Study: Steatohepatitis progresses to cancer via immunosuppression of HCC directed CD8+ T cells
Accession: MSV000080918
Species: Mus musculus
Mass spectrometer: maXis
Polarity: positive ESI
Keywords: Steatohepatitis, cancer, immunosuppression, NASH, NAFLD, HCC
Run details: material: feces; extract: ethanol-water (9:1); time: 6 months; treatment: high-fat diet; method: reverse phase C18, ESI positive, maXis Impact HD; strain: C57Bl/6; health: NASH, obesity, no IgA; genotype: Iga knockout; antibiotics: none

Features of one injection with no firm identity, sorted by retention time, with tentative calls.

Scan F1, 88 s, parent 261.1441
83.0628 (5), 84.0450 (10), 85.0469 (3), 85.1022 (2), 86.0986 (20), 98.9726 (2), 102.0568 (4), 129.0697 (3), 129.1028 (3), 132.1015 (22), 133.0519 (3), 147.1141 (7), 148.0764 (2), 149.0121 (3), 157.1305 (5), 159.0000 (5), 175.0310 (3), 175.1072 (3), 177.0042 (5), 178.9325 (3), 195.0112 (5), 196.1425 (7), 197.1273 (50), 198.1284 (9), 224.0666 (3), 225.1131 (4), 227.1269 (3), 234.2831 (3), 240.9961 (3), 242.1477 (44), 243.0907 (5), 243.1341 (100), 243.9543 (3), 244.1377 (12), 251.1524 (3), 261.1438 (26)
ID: Ion C11H21N2O5+, likely [M+H]+ of C11H20N2O5; structure open. This scan alone may not settle the call. Confidence 0.78.
Peak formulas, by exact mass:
84.0450 C4H6NO+ (C7H15NO4 lost)
132.1015 C6H14NO2+ (C5H7NO3 lost)
243.1341 C11H19N2O4+ (H2O lost)
261.1438 precursor

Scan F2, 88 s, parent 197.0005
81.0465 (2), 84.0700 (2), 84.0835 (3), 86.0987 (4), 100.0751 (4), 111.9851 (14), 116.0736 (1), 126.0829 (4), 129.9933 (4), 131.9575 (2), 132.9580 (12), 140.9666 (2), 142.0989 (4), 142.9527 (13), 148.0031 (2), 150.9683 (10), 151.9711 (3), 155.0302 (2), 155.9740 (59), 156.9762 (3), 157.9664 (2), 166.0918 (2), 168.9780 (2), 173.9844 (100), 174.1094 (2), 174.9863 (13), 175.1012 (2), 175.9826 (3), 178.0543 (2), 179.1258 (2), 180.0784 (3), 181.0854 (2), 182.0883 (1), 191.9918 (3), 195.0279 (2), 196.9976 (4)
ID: Likely inorganic or metal-containing ion. Confidence 0.80.

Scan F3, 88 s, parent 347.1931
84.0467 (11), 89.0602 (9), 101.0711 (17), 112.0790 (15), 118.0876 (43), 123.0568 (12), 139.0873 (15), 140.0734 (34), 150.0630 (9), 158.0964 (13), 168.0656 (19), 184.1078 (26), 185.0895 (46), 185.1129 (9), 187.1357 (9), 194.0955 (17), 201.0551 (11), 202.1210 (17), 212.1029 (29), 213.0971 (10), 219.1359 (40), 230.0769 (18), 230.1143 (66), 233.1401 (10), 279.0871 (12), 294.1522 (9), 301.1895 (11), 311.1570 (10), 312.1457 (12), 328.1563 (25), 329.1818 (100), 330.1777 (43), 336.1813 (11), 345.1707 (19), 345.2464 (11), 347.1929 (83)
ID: Ion formula probably C14H27N4O6+. Confidence 0.50.
Peak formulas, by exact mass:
89.0602 C4H9O2+
101.0711 C4H9N2O+
139.0873 C7H11N2O+
158.0964 C11H12N+ (C3H15N3O6 lost)
168.0656 C8H10NO3+ (C6H17N3O3 lost)
184.1078 C8H14N3O2+ (C6H13NO4 lost)
202.1210 C11H14N4+•
212.1029 C9H14N3O3+ (C5H13NO3 lost)
213.0971 C8H13N4O3+ (C6H14O3 lost)
219.1359 C12H17N3O+•
230.0769 C8H12N3O5+ (C6H15NO lost)
230.1143 C9H16N3O4+ (C5H11NO2 lost)
233.1401 C12H17N4O+ (C2H10O5 lost)
329.1818 C14H25N4O5+ (H2O lost)
347.1929 precursor
Ranked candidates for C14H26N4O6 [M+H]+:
Gln-Thr-Val, CC(C)C(NC(=O)C(NC(=O)C(N)CCC(N)=O)C(C)O)C(=O)O 0.14
CC(NC(=O)CN)C(=O)NC(C(=O)NC(C(=O)O)C(C)C)C(C)O 0.08
CC(C)C(NC(=O)C(N)C(N)C(=O)NC(C(=O)O)C(C)C)C(=O)O 0.04
something else 0.74

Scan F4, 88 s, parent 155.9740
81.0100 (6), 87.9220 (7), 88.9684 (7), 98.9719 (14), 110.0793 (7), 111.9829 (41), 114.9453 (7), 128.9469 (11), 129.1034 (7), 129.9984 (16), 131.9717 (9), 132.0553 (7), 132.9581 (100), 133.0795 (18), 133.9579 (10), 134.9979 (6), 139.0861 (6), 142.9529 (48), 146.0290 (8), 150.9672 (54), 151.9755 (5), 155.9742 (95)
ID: Likely inorganic or metal-containing ion. Confidence 0.80.

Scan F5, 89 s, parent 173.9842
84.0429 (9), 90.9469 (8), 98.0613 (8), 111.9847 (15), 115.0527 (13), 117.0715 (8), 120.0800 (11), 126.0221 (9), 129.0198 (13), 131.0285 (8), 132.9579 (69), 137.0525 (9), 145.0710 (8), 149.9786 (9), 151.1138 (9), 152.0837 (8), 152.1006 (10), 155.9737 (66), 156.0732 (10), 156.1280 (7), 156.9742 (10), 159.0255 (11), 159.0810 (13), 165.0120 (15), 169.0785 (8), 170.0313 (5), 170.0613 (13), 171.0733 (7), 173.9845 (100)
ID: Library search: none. No confident formula. Mass differences fit H2O to 155.9737.

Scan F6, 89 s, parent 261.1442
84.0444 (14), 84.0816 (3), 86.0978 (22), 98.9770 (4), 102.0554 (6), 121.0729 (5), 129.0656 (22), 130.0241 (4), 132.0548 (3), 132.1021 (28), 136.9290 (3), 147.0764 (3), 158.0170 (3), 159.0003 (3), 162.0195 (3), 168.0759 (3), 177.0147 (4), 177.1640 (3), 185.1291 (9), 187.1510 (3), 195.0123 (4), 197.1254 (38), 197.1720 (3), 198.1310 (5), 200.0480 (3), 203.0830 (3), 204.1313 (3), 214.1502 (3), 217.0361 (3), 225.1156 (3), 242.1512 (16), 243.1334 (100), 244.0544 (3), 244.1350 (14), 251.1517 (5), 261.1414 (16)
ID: Ion C11H21N2O5+, likely [M+H]+ of C11H20N2O5; structure open. This scan alone may not settle the call. Confidence 0.77.
Peak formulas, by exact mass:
84.0444 C4H6NO+ (C7H15NO4 lost)
102.0554 C4H8NO2+ (C7H13NO3 lost)
129.0656 C5H9N2O2+ (C6H12O3 lost)
132.1021 C6H14NO2+ (C5H7NO3 lost)
185.1291 C9H17N2O2+ (C2H4O3 lost)
243.1334 C11H19N2O4+ (H2O lost)
261.1414 precursor

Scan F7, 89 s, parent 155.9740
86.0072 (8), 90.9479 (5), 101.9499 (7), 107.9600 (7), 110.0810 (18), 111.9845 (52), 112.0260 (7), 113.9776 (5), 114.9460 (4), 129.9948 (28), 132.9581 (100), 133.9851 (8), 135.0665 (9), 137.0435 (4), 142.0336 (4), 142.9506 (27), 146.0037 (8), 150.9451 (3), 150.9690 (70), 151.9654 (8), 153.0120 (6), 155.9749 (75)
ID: Likely inorganic or metal-containing ion. Confidence 0.80.

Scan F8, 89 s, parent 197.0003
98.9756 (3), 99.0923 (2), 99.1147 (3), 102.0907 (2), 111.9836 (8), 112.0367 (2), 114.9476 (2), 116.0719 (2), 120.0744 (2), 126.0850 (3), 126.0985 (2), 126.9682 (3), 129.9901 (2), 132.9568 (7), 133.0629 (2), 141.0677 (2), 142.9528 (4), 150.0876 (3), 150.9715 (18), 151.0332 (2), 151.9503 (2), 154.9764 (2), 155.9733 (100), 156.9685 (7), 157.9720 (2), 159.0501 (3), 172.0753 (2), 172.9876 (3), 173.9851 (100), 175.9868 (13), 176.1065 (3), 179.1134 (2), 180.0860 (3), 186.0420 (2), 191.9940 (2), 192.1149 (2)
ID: Likely inorganic or metal-containing ion. Confidence 0.80.

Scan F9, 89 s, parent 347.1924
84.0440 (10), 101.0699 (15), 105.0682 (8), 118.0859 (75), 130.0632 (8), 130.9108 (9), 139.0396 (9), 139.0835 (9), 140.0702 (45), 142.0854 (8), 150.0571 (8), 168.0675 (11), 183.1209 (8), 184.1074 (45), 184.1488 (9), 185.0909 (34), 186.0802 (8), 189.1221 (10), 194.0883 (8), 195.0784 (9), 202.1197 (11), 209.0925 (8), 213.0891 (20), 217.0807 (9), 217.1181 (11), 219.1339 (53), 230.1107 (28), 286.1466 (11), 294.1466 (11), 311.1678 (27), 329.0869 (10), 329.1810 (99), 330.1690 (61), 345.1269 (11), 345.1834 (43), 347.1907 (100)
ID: Ion formula probably C14H27N4O6+. Confidence 0.83.
Peak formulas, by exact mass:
84.0440 C4H6NO+
118.0859 C5H12NO2+
139.0396 C7H7O3+
140.0702 C7H10NO2+
142.0854 C7H12NO2+
168.0675 C11H8N2+•
184.1074 C8H14N3O2+ (C6H13NO4 lost)
213.0891 C12H11N3O+•
217.1181 C9H17N2O4+ (C5H10N2O2 lost)
219.1339 C9H19N2O4+ (C5H8N2O2 lost)
329.1810 C14H25N4O5+ (H2O lost)
347.1907 precursor
Ranked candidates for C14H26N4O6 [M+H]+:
Gln-Thr-Val, CC(C)C(NC(=O)C(NC(=O)C(N)CCC(N)=O)C(C)O)C(=O)O 0.14
CC(NC(=O)CN)C(=O)NC(C(=O)NC(C(=O)O)C(C)C)C(C)O 0.11
Thr-Gln-Val, CC(C)C(NC(=O)C(CCC(N)=O)NC(=O)C(N)C(C)O)C(=O)O 0.05
something else 0.70

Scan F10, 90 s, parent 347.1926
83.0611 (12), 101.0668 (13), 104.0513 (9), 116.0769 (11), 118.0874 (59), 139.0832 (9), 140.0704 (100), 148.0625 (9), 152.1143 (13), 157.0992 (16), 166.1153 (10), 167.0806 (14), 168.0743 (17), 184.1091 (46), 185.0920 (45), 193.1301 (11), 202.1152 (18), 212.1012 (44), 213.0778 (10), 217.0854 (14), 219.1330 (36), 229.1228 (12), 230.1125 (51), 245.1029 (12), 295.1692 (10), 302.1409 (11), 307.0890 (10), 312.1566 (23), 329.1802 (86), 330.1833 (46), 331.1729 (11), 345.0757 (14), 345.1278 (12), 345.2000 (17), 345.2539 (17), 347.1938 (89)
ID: Ion formula probably C14H27N4O6+. Confidence 0.59.
Peak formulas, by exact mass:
83.0611 C4H7N2+
140.0704 C7H10NO2+
167.0806 C8H11N2O2+ (C6H16N2O4 lost)
185.0920 C8H13N2O3+ (C6H14N2O3 lost)
193.1301 C6H17N4O3+ (C8H10O3 lost)
213.0778 C13H11NO2+•
219.1330 C9H19N2O4+ (C5H8N2O2 lost)
230.1125 C9H16N3O4+ (C5H11NO2 lost)
312.1566 C14H22N3O5+ (H2O + NH3 lost)
329.1802 C14H25N4O5+ (H2O lost)
331.1729 C14H25N3O6+•
347.1938 precursor
Ranked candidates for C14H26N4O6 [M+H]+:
Gln-Thr-Val, CC(C)C(NC(=O)C(NC(=O)C(N)CCC(N)=O)C(C)O)C(=O)O 0.10
CC(NC(=O)CN)C(=O)NC(C(=O)NC(C(=O)O)C(C)C)C(C)O 0.09
something else 0.81

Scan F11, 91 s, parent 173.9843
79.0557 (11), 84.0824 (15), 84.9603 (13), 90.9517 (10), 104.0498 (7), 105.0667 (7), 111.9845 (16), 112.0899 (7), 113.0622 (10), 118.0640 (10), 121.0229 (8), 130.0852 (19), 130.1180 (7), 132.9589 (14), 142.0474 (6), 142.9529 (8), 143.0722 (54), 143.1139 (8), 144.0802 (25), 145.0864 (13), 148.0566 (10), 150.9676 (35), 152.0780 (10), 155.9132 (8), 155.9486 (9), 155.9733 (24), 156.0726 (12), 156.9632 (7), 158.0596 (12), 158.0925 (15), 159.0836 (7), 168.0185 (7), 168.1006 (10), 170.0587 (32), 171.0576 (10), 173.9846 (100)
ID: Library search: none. No confident formula. Mass differences fit H2O to 155.9733.

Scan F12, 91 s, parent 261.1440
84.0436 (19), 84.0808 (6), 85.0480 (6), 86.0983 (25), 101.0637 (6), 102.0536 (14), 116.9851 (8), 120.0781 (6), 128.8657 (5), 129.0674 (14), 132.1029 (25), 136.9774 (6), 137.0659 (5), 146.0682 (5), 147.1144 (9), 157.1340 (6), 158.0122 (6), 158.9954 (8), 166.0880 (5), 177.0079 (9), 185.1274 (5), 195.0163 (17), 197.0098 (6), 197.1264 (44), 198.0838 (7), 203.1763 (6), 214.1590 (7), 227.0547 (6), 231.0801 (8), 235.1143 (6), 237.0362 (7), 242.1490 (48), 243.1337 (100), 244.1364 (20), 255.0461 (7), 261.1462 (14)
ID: The ion is C11H21N2O5+. This scan alone may not settle the call.

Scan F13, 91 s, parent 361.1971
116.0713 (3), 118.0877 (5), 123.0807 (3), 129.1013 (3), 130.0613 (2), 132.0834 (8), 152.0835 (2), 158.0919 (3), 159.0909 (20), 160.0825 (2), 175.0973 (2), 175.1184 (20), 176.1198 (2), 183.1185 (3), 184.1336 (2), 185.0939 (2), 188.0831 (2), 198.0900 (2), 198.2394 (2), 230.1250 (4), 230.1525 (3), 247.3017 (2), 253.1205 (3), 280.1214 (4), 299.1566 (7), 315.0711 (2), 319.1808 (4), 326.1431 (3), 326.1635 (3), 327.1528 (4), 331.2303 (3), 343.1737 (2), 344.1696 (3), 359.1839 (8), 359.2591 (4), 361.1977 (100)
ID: Ion C17H25N6O3+, likely [M+H]+ of C17H24N6O3; structure open. Confidence 0.75.
Peak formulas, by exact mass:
116.0713 C5H10NO2+
123.0807 C8H11O+
129.1013 C6H13N2O+
130.0613 C4H8N3O2+
152.0835 C9H12O2+•
158.0919 C6H12N3O2+
159.0909 C10H11N2+
175.0973 C9H11N4+ (C8H14N2O3 lost)
175.1184 C6H15N4O2+ (C11H10N2O lost)
184.1336 C10H18NO2+ (C7H7N5O lost)
185.0939 C11H11N3+•
188.0831 C12H12O2+•
198.0900 C11H10N4+•
230.1250 C8H16N5O3+ (C9H9N lost)
230.1525 C13H18N4+•
253.1205 C15H15N3O+•
361.1977 precursor
Ranked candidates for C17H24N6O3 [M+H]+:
tryptophylarginine, NC(N)=NCCCC(NC(=O)C(N)Cc1c[nH]c2ccccc12)C(=O)O 0.43
NC(N)=NCCCC(N)C(=O)OC(=O)C(N)Cc1c[nH]c2ccccc12 0.08
N=C(N)NCCCC(N)C(=O)NC(Cc1c[nH]c2ccccc12)C(=O)O 0.04
something else 0.45

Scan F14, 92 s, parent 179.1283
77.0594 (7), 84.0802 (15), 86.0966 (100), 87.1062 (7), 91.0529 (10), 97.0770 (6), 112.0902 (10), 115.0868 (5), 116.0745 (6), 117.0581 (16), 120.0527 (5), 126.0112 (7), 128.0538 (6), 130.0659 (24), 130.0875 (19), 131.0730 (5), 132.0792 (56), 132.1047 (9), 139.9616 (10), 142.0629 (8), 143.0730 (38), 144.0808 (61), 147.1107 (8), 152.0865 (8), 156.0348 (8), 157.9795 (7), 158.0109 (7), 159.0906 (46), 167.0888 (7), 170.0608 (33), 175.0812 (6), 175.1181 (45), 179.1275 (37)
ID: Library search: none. No confident formula. Fragments with one fitting formula: 86.0966 C5H12N+, 84.0802 C5H10N+, 77.0594 C3H9O2+. Commonly read as 86.0966 (leucine or isoleucine immonium), 84.0802 (lysine or pipecolate immonium), though other structures fit.

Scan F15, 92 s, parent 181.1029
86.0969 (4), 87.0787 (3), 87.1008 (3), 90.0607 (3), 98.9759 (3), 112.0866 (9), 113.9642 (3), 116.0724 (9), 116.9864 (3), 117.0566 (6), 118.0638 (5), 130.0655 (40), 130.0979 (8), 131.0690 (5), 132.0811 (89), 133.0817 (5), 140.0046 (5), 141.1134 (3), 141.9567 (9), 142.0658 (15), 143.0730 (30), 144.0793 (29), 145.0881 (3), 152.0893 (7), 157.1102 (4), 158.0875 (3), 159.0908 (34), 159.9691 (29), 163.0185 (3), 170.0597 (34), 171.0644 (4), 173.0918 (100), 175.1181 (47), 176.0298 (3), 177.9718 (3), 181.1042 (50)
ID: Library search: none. No confident formula.
